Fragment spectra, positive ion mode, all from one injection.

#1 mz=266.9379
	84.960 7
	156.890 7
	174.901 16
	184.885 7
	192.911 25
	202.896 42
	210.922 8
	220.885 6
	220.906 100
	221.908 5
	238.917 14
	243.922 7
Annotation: Reads as inorganic or metal-containing ion. (p = 0.80). Elutes at 715 s.

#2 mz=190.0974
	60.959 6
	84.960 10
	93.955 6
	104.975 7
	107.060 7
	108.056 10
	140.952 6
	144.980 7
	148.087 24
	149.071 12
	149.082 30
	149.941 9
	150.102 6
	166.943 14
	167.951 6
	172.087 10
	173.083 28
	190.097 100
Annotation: Ion formula C10H12N3O+; adduct and structure open. This scan alone may not settle the call. Elutes at 715 s.

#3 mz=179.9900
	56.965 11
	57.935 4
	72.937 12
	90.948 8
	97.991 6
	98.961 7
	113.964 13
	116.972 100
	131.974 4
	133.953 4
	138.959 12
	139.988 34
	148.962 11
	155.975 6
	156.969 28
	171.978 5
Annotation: Reads as inorganic or metal-containing ion. (p = 0.80). Elutes at 715 s.

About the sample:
Source: Mus musculus
Acquired on: Q Exactive
Preparation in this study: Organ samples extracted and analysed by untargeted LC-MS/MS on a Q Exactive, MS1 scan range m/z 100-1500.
Sample: sex: female
Study: ABX 3D Mouse Plates 22-28
